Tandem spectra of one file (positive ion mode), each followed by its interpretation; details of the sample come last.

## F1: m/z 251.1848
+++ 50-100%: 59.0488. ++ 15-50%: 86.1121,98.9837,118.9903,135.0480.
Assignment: [M+H]+ of C12H26O5; best candidate, uncertain: Tetrapropylene glycol, CC(O)COC(C)COC(C)COC(C)CO. A better scan would help confirm this. The spectrum may be mixed. Observed at 8.4 min. Collision energy 35.
Candidates for C12H26O5 [M+H]+, with the chance of each: Tetrapropylene glycol, CC(O)COC(C)COC(C)COC(C)CO (0.62) | CC(O)COC(C)COCC(C)OCC(C)O (0.05) | not listed (0.33)
Peak assignments: 59.0488 C3H7O+

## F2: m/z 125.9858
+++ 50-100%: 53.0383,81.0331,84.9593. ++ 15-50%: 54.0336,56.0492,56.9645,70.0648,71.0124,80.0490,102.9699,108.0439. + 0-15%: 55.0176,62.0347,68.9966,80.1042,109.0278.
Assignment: No annotation. The spectrum may be mixed. Observed at 8.4 min. Collision energy 35.

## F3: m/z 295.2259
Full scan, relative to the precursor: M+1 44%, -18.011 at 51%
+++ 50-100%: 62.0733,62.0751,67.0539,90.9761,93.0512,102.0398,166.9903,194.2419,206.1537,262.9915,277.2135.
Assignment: Tentative composition C18H31O3+. Much of the strong signal is not assigned to this ion. Observed at 8.4 min. Collision energy 35.

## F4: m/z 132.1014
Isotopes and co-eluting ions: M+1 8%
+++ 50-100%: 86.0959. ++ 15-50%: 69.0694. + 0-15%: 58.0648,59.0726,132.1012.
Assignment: Tentatively Isoleucine, CCC(C)C(N)C(=O)O or a related isomer (C6H13NO2, [M+H]+). Observed at 8.4 min. Collision energy 35.
Candidates for C6H13NO2 [M+H]+, with the chance of each: Isoleucine, CCC(C)C(N)C(=O)O (0.37) | not listed (0.63)
Peak assignments: 58.0648 C3H8N+ | 69.0694 C5H9+ | 86.0959 C5H12N+ | 132.1012 C6H14NO2+ (precursor)

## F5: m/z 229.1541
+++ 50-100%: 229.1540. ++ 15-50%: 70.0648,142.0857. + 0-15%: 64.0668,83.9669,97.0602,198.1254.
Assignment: Tentative composition C11H21N2O3+. Observed at 8.4 min. Collision energy 35.
Peak assignments: 70.0648 C4H8N+ | 142.0857 C7H12NO2+ | 229.1540 C11H21N2O3+ (precursor)

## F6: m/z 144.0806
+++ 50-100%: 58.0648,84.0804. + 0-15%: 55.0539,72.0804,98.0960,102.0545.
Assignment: Tentative composition C10H10N+. The spectrum may be mixed. Observed at 8.4 min. Collision energy 35.

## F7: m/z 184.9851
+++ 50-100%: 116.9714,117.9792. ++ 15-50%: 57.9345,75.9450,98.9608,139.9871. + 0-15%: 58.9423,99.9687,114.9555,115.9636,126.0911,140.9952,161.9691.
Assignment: Reads as inorganic or metal-containing ion. Observed at 8.4 min. Collision energy 35.

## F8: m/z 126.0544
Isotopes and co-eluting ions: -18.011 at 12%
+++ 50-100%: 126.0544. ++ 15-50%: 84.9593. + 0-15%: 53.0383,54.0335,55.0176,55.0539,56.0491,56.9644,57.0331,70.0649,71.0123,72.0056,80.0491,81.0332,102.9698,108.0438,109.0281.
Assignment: C6H8NO2+; most likely C6H7NO2 as [M+H]+. No structure assigned. Observed at 8.4 min. Collision energy 35.
Candidates for C6H7NO2 [M+H]+, with the chance of each: 7-methyl-4H-1,4-oxazepin-5-one, CC1=CC(=O)NC=CO1 (0.09) | 2-methyl-4H-1,4-oxazepin-5-one, CC1=CNC(=O)C=CO1 (0.06) | Cc1occc(=O)c1N (in silico) (0.04) | 2-methyl-1,4-oxazepin-6-ol, CC1=CN=CC(O)=CO1 (0.03) | Cc1c(N)occc1=O (in silico) (0.03) | not listed (0.75)
Peak assignments: 53.0383 C4H5+ | 54.0335 C3H4N+ | 55.0176 C3H3O+ | 55.0539 C4H7+ | 56.0491 C3H6N+ | 57.0331 C3H5O+ | 70.0649 C4H8N+ | 71.0123 C3H3O2+ | 80.0491 C5H6N+ | 81.0332 C5H5O+ | 108.0438 C6H6NO+ | 109.0281 C6H5O2+ | 126.0544 C6H8NO2+ (precursor)

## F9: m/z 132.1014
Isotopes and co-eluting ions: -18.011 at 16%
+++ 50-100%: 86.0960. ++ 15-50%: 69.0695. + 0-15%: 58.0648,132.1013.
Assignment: Tentatively Isoleucine, CCC(C)C(N)C(=O)O or a related isomer (C6H13NO2, [M+H]+). Observed at 8.4 min. Collision energy 35.
Candidates for C6H13NO2 [M+H]+, with the chance of each: Isoleucine, CCC(C)C(N)C(=O)O (0.53) | Leucine, CC(C)CC(N)C(=O)O (0.09) | Norleucine, CCCCC(N)C(=O)O (0.03) | not listed (0.35)
Peak assignments: 58.0648 C3H8N+ | 69.0695 C5H9+ | 86.0960 C5H12N+ | 132.1013 C6H14NO2+ (precursor)

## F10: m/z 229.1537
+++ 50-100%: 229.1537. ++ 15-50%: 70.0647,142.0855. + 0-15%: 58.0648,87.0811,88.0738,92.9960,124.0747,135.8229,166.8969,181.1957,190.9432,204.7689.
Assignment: Tentative composition C11H21N2O3+. Observed at 8.5 min. Collision energy 35.
Peak assignments: 58.0648 C3H8N+ | 70.0647 C4H8N+ | 124.0747 C7H10NO+ | 142.0855 C7H12NO2+ | 229.1537 C11H21N2O3+ (precursor)

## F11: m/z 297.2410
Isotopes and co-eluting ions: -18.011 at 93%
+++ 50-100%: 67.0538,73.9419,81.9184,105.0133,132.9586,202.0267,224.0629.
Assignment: Ion formula C18H33O3+; adduct and structure open. A better scan would help confirm this. Much of the strong signal is not assigned to this ion. Observed at 8.5 min. Collision energy 35.

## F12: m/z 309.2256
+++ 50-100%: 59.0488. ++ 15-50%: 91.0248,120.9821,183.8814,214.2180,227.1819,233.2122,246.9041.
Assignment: Tentative composition C15H33O6+. A better scan would help confirm this. Much of the strong signal is not assigned to this ion. Observed at 8.5 min. Collision energy 35.

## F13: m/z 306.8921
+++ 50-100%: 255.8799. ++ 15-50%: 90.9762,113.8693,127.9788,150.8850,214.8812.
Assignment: Reads as inorganic or metal-containing ion. Observed at 8.5 min. Collision energy 35.

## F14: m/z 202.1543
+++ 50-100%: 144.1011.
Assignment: Tentative composition C9H20N3O2+. The spectrum may be mixed. Observed at 8.5 min. Collision energy 35.
Peak assignments: 144.1011 C7H14NO2+

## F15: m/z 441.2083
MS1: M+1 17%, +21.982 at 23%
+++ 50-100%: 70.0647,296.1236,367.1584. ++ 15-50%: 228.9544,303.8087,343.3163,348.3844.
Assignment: Tentative composition C18H29N6O7+. This ion alone may not settle the call. Observed at 8.5 min. Collision energy 35.
Peak assignments: 70.0647 C4H8N+ | 367.1584 C16H23N4O6+

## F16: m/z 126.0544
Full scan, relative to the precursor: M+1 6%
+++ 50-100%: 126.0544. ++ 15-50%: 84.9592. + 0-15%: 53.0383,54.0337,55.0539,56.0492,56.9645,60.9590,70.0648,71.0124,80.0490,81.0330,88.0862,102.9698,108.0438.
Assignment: C6H8NO2+; most likely C6H7NO2 as [M+H]+. No structure assigned. Observed at 8.5 min. Collision energy 35.
Candidates for C6H7NO2 [M+H]+, with the chance of each: 7-methyl-4H-1,4-oxazepin-5-one, CC1=CC(=O)NC=CO1 (0.09) | 2-methyl-4H-1,4-oxazepin-5-one, CC1=CNC(=O)C=CO1 (0.06) | Cc1occc(=O)c1N (in silico) (0.04) | 2-methyl-1,4-oxazepin-6-ol, CC1=CN=CC(O)=CO1 (0.03) | Cc1c(N)occc1=O (in silico) (0.03) | not listed (0.75)
Peak assignments: 53.0383 C4H5+ | 54.0337 C3H4N+ | 55.0539 C4H7+ | 56.0492 C3H6N+ | 70.0648 C4H8N+ | 71.0124 C3H3O2+ | 80.0490 C5H6N+ | 81.0330 C5H5O+ | 108.0438 C6H6NO+ | 126.0544 C6H8NO2+ (precursor)

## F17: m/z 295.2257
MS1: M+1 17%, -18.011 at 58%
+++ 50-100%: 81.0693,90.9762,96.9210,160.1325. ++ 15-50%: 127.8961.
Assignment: Tentative composition C18H31O3+. Much of the strong signal is not assigned to this ion. Observed at 8.5 min. Collision energy 35.

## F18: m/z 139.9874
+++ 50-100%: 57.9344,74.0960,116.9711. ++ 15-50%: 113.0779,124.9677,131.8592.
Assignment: Reads as inorganic or metal-containing ion. A better scan would help confirm this. The spectrum may be mixed. Observed at 8.5 min. Collision energy 35.

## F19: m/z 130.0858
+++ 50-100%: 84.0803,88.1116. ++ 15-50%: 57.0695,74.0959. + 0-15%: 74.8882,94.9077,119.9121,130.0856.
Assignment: Ion formula C6H12NO2+; adduct and structure open. The spectrum may be mixed. Observed at 8.5 min. Collision energy 35.
Peak assignments: 57.0695 C4H9+ | 74.0959 C4H12N+ | 84.0803 C5H10N+ | 130.0856 C6H12NO2+ (precursor)

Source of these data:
Organism or sample type: Homo sapiens
MS platform: Obitrap ID-X Tribrid
Method: HILIC, positive ESI, metabolomics
Material: tibial bone
Decomposition stage: Skeletonised
Clinical group: deceased body donor
Time: 872 days post-mortem
Data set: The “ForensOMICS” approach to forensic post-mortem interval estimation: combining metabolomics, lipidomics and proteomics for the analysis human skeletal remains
